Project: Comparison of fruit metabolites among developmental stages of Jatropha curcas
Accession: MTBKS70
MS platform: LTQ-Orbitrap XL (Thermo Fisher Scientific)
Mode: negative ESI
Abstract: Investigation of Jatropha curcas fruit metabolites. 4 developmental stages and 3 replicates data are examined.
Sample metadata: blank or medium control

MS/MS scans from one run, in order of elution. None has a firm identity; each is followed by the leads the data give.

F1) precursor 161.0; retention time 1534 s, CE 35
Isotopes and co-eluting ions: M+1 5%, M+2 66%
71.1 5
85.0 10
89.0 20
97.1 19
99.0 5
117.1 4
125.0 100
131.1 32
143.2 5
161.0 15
Ion formula probably C6H3Cl2O-. May be an in-source fragment.

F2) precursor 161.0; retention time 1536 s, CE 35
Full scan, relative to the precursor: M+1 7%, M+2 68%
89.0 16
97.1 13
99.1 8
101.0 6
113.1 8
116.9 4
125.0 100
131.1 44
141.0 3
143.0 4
Ion formula probably C6H3Cl2O-. May be an in-source fragment.

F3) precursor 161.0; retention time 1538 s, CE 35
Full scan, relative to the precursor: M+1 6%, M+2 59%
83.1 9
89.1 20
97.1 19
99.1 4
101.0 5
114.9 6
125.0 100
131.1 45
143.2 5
Ion formula probably C6H3Cl2O-. May be an in-source fragment.

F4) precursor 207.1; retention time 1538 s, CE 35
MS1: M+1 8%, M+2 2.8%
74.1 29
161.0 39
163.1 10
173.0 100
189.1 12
Ion formula probably C10H11N2OS-. May be an in-source fragment. Confidence 0.80.

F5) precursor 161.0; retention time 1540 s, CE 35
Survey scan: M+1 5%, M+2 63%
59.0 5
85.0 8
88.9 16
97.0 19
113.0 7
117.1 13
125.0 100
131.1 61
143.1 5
Ion formula probably C6H3Cl2O-. May be an in-source fragment.

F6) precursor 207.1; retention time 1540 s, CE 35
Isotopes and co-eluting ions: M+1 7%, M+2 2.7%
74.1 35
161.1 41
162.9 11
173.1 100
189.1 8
Ion formula probably C10H11N2OS-. May be an in-source fragment.

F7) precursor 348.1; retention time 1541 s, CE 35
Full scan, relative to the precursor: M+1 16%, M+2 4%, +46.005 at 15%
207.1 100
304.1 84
Tentatively Ampicillin, CC1(C)SC2C(NC(=O)C(N)c3ccccc3)C(=O)N2C1C(=O)O or a related isomer (C16H19N3O4S, [M-H]-). A better scan would help confirm this. Confidence 0.68.
Ranked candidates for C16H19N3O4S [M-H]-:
Ampicillin, CC1(C)SC2C(NC(=O)C(N)c3ccccc3)C(=O)N2C1C(=O)O (0.68)
Penicillin T, CC1(C)SC2C(NC(=O)Cc3ccc(N)cc3)C(=O)N2C1C(=O)O (0.03)
other (0.29)

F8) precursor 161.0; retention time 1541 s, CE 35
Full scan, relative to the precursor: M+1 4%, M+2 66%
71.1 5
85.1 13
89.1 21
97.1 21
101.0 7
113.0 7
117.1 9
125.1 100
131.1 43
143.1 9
Ion formula probably C6H3Cl2O-. May be an in-source fragment.
